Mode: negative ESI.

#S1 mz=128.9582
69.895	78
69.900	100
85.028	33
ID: Reads as inorganic or metal-containing ion. A better scan would help confirm this. The spectrum may be mixed. RT = 1439 s Energy setting: 21.5.

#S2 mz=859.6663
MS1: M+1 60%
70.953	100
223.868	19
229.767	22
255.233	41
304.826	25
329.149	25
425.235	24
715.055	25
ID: Best ion formula, uncertain: C52H91O9-. A better scan would help confirm this. Much of the strong signal is not assigned to this ion. RT = 1432 s Energy setting: 21.5.

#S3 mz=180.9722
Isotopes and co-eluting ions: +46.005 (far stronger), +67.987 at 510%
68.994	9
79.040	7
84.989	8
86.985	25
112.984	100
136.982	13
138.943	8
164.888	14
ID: Reads as inorganic or metal-containing ion. RT = 1437 s Energy setting: 21.5.

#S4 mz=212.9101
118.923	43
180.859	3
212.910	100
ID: Reads as inorganic or metal-containing ion. RT = 1422 s Energy setting: 21.5.

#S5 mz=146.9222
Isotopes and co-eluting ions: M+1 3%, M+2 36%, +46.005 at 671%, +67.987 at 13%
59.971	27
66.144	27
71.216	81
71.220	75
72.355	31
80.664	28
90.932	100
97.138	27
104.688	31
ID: Reads as inorganic or metal-containing ion. A better scan would help confirm this. RT = 1427 s Energy setting: 21.5.

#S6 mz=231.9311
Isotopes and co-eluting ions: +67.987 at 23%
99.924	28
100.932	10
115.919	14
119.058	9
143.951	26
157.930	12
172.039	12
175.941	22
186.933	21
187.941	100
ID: Reads as inorganic or metal-containing ion. RT = 1437 s Energy setting: 21.5.

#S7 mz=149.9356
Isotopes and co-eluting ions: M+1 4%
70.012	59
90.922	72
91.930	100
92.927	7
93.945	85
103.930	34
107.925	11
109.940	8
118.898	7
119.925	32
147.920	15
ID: Reads as inorganic or metal-containing ion. RT = 1425 s Energy setting: 21.5.

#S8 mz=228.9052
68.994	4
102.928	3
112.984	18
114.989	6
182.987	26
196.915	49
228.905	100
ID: Reads as inorganic or metal-containing ion. RT = 1421 s Energy setting: 21.5.

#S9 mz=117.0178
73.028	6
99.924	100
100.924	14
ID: Reads as inorganic or metal-containing ion. The spectrum may be mixed. RT = 1439 s Energy setting: 21.5.

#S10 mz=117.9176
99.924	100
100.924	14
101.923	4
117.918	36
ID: Reads as inorganic or metal-containing ion. A better scan would help confirm this. The spectrum may be mixed. RT = 1420 s Energy setting: 21.5.

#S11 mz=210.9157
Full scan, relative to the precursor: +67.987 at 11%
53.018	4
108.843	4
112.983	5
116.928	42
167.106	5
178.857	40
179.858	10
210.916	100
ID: Reads as inorganic or metal-containing ion. RT = 1420 s Energy setting: 21.5.

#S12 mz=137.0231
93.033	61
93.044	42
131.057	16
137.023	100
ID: Reads as inorganic or metal-containing ion. A better scan would help confirm this. The spectrum may be mixed. RT = 1436 s Energy setting: 21.5.

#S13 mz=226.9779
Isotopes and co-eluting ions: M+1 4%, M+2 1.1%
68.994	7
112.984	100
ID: Reads as inorganic or metal-containing ion. A better scan would help confirm this. RT = 1436 s Energy setting: 21.5.

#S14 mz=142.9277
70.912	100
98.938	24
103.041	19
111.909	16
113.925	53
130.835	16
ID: Reads as inorganic or metal-containing ion. A better scan would help confirm this. The spectrum may be mixed. RT = 1433 s Energy setting: 21.5.

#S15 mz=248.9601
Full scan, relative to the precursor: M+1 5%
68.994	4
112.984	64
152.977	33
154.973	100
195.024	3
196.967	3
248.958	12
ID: Reads as inorganic or metal-containing ion. RT = 1436 s Energy setting: 21.5.

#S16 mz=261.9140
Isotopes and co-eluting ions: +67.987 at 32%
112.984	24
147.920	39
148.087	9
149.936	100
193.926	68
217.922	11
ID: Reads as inorganic or metal-containing ion. RT = 1437 s Energy setting: 21.5.

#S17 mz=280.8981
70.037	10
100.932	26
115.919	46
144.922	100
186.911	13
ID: Reads as inorganic or metal-containing ion. RT = 1439 s Energy setting: 21.5.

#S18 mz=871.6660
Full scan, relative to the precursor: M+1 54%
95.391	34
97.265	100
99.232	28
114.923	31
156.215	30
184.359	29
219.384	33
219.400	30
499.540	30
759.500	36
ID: Best ion formula, uncertain: C53H91O9-. A better scan would help confirm this. Much of the strong signal is not assigned to this ion. RT = 1432 s Energy setting: 21.5.

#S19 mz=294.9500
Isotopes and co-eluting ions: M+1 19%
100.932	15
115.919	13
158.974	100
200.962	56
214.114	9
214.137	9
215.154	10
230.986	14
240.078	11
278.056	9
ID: Reads as inorganic or metal-containing ion. RT = 1434 s Energy setting: 21.5.

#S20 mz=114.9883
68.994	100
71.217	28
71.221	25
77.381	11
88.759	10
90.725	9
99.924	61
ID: Reads as inorganic or metal-containing ion. A better scan would help confirm this. The spectrum may be mixed. RT = 1426 s Energy setting: 21.5.

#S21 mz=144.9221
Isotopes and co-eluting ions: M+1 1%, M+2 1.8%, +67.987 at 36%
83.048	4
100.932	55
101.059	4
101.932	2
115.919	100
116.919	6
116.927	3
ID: Reads as inorganic or metal-containing ion. RT = 1421 s Energy setting: 21.5.

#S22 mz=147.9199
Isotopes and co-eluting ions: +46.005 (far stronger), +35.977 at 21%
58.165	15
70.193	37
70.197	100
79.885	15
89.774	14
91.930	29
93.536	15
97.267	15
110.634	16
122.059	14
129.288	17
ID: Reads as inorganic or metal-containing ion. A better scan would help confirm this. RT = 1440 s Energy setting: 21.5.

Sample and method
Sample origin: Solanum lycopersicum
Mass spectrometer: Thermo Q Exactive Plus Orbitrap
Extract: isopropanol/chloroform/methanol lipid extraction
Method: C30 reversed phase, negative mode
Treatment: control (no waterlogging)
Material: roots
Strain: Moneymaker
This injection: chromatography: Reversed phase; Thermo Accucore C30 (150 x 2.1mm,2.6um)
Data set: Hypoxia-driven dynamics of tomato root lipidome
